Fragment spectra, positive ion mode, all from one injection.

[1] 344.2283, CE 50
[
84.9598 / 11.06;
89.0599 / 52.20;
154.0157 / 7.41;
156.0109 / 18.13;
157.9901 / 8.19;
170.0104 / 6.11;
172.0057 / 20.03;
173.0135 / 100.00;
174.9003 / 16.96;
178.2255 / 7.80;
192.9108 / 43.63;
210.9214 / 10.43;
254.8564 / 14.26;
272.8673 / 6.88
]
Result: Best ion formula, uncertain: C14H34NO8+. This scan alone may not settle the call. Some main peaks are unassigned, so the spectrum may be mixed.

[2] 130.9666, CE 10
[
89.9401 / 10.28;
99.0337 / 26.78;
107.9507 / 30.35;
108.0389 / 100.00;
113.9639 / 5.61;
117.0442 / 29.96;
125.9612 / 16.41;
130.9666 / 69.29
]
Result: Likely iron adduct ion: FeC2H5NO2+.

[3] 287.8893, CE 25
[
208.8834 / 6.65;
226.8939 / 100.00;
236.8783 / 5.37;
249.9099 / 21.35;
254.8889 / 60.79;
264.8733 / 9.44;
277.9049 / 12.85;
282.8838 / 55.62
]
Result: Reads as inorganic or metal-containing ion.

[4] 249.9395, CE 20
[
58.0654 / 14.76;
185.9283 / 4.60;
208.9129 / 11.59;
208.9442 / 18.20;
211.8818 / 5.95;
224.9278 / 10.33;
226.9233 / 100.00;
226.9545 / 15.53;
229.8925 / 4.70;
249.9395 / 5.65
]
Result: Reads as inorganic or metal-containing ion.

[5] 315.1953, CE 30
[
173.0134 / 5.94;
187.1118 / 100.00 "C13H15O+ (C7H12O2 lost)";
199.1118 / 8.72 "C14H15O+ (C6H12O2 lost)";
208.0055 / 6.23;
213.1276 / 6.98 "C15H17O+ (C5H10O2 lost)";
223.9039 / 8.53;
227.1430 / 8.45 "C16H19O+ (C4H8O2 lost)";
244.8859 / 10.02;
263.8722 / 5.48;
264.8410 / 5.13;
268.8974 / 6.12;
269.1899 / 11.32 "C19H25O+ (CH2O2 lost)";
282.8517 / 6.63;
315.1952 / 20.02 "C20H27O3+ precursor"
]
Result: [M+H]+ of C20H26O3; a weak lead is CC(C)c1ccc2c(c1)C(=O)CC1C(C)(C(=O)O)CCCC21C or something close to it. Likely class: Prenol lipids.
Possible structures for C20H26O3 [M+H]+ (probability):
  CC(C)c1ccc2c(c1)C(=O)CC1C(C)(C(=O)O)CCCC21C: 31%
  something else: 69%

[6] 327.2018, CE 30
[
89.0600 / 100.00 "C4H9O2+";
98.9842 / 4.86;
133.0862 / 29.37 "C6H13O3+ (C8H18O5 lost)";
224.8984 / 16.94;
225.8969 / 7.23;
252.8935 / 18.66;
253.8921 / 7.03;
280.8882 / 21.35;
280.9054 / 17.63;
281.8870 / 11.22;
298.9158 / 12.42;
303.9043 / 4.85;
303.9216 / 4.32;
304.9021 / 4.83
]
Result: Tentatively heptaethylene glycol, OCCOCCOCCOCCOCCOCCOCCO (C14H30O8, [M+H]+). Likely class: Organooxygen compounds.
Possible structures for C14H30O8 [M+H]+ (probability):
  heptaethylene glycol, OCCOCCOCCOCCOCCOCCOCCO: 59%
  something else: 41%

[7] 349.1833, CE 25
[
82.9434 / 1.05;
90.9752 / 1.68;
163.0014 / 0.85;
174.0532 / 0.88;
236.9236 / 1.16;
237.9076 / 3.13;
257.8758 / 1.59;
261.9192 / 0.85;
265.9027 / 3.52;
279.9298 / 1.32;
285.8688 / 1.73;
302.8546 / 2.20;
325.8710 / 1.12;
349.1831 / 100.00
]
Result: Best ion formula, uncertain: C14H30NaO8+. Another ion of the same compound would help confirm this.

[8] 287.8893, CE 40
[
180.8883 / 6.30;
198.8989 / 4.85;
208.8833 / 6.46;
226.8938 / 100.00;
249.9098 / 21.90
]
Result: Reads as inorganic or metal-containing ion.

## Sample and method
Source given for the study: Homo sapiens
Data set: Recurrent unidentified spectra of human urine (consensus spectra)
